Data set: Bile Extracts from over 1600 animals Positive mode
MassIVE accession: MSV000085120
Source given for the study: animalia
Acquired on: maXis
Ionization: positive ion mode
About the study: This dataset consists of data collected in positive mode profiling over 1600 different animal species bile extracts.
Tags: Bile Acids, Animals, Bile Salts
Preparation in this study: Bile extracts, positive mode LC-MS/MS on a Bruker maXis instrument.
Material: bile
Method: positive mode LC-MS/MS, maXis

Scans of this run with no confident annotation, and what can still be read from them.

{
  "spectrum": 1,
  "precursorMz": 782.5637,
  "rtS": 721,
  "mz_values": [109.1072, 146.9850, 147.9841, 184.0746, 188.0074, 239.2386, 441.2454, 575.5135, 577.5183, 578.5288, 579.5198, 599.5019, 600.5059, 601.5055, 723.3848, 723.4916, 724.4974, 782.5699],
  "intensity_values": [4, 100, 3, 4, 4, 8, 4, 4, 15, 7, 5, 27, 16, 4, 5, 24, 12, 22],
  "ion": ["", "C4H4O4P+", "", "", "C4H8NNaO4P+", "C16H31O+", "", "", "", "", "", "", "", "", "", "C39H73NaO8P+ loss of C3H9N", "", "C42H82NNaO8P+ (precursor)"]
}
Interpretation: Probably PC 34:1, C42H82NO8P, as [M+Na]+.

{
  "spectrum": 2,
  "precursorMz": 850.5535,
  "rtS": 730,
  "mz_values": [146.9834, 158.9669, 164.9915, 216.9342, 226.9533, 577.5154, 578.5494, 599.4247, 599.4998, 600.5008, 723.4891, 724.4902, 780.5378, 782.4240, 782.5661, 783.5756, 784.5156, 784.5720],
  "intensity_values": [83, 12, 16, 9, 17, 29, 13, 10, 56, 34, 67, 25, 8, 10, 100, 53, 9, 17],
  "ion": ["C4H4O4P+", "", "C2H7NaO5P+", "", "", "", "", "", "", "", "", "", "", "", "", "", "", ""]
}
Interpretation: Ion formula probably C45H82NNaO10P+. This ion alone may not settle the call.

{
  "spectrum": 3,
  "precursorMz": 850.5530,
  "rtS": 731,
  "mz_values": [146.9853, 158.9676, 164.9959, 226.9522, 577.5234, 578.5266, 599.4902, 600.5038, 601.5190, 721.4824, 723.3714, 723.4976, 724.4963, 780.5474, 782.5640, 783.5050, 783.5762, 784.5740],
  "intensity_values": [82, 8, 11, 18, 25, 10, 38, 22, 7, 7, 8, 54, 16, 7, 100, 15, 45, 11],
  "ion": ["C4H4O4P+", "", "", "", "C37H69O4+", "", "", "C33H72NNaO4P+", "", "", "", "", "", "", "", "", "", ""]
}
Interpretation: Ion formula probably C45H82NNaO10P+. This ion alone may not settle the call.

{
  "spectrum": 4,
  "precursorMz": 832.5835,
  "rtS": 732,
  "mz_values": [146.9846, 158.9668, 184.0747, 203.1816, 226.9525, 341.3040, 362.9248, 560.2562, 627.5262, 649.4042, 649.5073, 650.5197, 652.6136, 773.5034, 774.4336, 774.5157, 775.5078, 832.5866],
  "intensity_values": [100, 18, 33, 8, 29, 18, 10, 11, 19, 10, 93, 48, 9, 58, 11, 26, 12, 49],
  "ion": ["C4H4O4P+", "", "", "", "", "C21H41O3+", "", "", "", "", "", "C37H74NNaO4P+ loss of C9H10O4", "", "C43H75NaO8P+ loss of C3H9N", "", "", "", "C46H84NNaO8P+ (precursor)"]
}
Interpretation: Ion formula probably C46H84NNaO8P+. Class: Glycerophospholipids.

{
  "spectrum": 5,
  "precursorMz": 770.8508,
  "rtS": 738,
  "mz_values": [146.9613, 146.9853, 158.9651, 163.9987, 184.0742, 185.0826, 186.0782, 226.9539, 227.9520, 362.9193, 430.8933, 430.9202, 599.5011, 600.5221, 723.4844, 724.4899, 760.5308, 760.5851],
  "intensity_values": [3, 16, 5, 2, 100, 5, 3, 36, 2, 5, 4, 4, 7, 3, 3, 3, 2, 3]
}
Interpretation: Probably not a sample metabolite as such: salt cluster ion, C11H7O18F6Na10+. A better scan would help confirm this.
